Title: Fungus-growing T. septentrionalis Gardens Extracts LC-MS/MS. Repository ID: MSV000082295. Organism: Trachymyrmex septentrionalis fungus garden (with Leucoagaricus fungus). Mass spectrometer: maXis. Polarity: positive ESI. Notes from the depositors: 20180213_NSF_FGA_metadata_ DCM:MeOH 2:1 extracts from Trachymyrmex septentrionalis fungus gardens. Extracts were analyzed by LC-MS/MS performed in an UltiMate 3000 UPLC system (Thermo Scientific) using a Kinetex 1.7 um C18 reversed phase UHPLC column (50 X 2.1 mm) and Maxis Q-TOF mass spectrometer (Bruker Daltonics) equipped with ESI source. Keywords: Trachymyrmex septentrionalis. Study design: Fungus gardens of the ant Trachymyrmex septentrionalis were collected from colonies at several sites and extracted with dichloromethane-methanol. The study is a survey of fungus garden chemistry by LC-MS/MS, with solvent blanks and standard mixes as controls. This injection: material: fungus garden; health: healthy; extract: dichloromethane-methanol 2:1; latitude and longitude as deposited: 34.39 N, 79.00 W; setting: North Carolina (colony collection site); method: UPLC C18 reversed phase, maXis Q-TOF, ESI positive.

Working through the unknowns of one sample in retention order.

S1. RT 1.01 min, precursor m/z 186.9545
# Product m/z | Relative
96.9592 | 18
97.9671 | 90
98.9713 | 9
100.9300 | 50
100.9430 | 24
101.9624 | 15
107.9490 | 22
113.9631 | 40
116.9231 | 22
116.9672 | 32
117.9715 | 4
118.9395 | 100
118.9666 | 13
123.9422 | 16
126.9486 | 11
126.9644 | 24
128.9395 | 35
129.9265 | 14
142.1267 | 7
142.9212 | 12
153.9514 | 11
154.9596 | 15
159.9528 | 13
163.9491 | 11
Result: Reads as inorganic or metal-containing ion. A better scan would help confirm this. Confidence 0.69.

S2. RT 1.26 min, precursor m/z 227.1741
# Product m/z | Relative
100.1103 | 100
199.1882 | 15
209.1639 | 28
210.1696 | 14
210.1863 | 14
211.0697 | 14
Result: Losses from the precursor: H2O to 209.1639. Ion formula probably C12H23N2O2+. A better scan would help confirm this. Much of the strong signal is not assigned to this ion.

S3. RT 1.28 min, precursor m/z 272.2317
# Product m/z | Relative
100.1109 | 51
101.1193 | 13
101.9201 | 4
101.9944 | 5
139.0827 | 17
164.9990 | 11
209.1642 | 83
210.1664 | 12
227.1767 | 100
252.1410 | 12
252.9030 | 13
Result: Low-mass fragments fit 100.1109 C6H14N+. Formula candidates: C14H30N3O2+ (score 0.09, explains 57%).

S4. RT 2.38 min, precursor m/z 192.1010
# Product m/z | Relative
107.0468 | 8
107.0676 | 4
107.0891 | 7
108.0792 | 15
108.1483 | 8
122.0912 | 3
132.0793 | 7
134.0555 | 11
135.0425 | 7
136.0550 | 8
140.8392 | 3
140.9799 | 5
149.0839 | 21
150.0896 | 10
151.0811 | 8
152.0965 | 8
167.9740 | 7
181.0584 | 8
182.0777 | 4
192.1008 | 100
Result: Losses from the precursor: C2H4O2 to 132.0793. Ion formula probably C11H14NO2+.

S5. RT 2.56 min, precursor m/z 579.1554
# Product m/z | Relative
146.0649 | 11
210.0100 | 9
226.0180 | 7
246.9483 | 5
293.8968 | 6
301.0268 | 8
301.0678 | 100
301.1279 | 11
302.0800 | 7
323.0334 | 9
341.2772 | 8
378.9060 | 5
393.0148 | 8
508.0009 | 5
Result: Ion formula probably C36H30NaO2P2+. A better scan would help confirm this. Much of the strong signal is not assigned to this ion.

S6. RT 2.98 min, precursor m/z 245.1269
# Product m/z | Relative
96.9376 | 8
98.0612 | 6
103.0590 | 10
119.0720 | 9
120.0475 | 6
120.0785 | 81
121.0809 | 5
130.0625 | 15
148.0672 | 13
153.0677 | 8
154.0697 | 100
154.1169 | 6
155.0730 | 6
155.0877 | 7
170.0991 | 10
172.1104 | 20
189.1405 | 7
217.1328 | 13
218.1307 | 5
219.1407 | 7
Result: Losses from the precursor: CO to 217.1328. Ion formula C14H17N2O2+; adduct and structure open. A better scan would help confirm this. Much of the strong signal is not assigned to this ion.

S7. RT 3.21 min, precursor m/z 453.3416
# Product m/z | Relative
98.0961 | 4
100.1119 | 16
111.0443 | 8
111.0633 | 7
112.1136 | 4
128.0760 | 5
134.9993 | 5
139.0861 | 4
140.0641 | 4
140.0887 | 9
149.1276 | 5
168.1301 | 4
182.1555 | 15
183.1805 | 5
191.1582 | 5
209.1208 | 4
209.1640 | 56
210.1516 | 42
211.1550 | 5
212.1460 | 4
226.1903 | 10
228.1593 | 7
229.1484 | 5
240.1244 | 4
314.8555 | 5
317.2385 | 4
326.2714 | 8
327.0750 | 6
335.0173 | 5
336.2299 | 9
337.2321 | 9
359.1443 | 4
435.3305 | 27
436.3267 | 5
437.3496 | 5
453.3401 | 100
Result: Losses from the precursor: H2O to 435.3305. Low-mass fragments fit 149.1276 C6H17N2O2+, 100.1119 C6H14N+, 98.0961 C6H12N+.

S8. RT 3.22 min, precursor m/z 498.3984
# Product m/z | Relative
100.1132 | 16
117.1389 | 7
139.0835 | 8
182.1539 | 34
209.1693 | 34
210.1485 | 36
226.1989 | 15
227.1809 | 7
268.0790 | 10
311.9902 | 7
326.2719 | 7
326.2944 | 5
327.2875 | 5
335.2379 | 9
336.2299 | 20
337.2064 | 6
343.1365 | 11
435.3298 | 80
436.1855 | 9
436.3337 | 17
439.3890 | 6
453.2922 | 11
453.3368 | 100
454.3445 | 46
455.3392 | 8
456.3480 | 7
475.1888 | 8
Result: Ion formula probably C25H56NO8+. The call may need more than this one scan. Much of the strong signal is not assigned to this ion.

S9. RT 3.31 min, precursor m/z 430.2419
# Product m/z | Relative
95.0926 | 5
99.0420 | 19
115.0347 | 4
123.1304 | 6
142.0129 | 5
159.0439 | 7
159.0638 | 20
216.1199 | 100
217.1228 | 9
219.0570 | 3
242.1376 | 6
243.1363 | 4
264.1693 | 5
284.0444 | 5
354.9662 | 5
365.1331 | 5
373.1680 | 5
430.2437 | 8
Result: Ion formula probably C21H36NO8+. A better scan would help confirm this. Much of the strong signal is not assigned to this ion.

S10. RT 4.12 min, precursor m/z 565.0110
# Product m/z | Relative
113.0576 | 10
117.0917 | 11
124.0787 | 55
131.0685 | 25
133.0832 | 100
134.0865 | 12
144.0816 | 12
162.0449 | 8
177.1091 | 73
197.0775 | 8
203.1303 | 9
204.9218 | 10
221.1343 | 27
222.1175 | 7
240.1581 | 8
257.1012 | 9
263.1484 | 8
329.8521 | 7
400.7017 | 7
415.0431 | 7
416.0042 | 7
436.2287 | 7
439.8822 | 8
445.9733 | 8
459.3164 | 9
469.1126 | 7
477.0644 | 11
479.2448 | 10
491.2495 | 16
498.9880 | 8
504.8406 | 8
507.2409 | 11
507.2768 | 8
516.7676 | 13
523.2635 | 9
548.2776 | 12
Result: Low-mass fragments fit 144.0816 C10H10N+, 117.0917 C6H13O2+.

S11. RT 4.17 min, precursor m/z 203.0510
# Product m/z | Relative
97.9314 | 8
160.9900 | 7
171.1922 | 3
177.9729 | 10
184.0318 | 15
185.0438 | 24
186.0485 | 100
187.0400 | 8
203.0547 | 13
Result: Likely Diphenylsulfoxide, [O-][S+](c1ccccc1)c1ccccc1 (C12H10OS, [M+H]+). Likely class: Benzene and substituted derivatives. A better scan would help confirm this. Confidence 0.75.
Possible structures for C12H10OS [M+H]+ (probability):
Diphenylsulfoxide, [O-][S+](c1ccccc1)c1ccccc1 0.75
not listed 0.25

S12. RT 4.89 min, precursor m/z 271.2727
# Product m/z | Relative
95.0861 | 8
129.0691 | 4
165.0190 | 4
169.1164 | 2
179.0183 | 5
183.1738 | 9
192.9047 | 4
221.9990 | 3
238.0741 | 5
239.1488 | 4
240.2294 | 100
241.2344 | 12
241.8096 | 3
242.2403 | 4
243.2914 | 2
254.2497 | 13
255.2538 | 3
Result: Ion formula C16H35N2O+; adduct and structure open. A better scan would help confirm this. Much of the strong signal is not assigned to this ion.

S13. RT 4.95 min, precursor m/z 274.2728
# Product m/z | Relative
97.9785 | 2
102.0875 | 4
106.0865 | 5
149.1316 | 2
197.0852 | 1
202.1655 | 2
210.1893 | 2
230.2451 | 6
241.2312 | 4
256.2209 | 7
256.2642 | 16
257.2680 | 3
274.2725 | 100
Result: Losses from the precursor: H2O to 256.2642. Ion C16H36NO2+, likely [M+H]+ of C16H35NO2; structure open.

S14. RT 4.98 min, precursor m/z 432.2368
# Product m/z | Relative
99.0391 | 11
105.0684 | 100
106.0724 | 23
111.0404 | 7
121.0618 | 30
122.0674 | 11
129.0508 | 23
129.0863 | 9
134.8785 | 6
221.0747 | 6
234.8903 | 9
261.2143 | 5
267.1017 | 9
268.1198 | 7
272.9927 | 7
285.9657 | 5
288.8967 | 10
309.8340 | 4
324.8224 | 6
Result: Ion formula probably C24H34NO6+. A better scan would help confirm this. Much of the strong signal is not assigned to this ion.

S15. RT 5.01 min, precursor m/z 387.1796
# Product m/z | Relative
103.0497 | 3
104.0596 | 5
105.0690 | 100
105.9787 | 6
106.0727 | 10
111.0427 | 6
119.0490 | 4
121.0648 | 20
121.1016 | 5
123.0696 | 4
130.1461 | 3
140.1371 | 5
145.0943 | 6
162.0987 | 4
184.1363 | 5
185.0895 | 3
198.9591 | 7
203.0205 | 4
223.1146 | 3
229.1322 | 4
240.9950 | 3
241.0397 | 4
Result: Tentatively Cc1ccc(C2OC3COC(c4ccc(C)cc4)OC3C(C(O)CO)O2)cc1 (C22H26O6, [M+H]+). A better scan would help confirm this. Confidence 0.57.
Possible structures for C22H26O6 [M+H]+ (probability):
Cc1ccc(C2OC3COC(c4ccc(C)cc4)OC3C(C(O)CO)O2)cc1 0.57
Cc1ccccc1C1OC2COC(c3ccccc3C)OC2C(C(O)CO)O1 0.03
not listed 0.40

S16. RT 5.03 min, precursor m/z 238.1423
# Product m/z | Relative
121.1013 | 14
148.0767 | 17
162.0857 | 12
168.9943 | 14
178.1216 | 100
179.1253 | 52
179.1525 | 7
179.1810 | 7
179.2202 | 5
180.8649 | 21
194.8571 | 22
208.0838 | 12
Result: Losses from the precursor: C2H4O2 to 178.1216. Ion formula probably C11H21NNaO3+. A better scan would help confirm this. Much of the strong signal is not assigned to this ion.
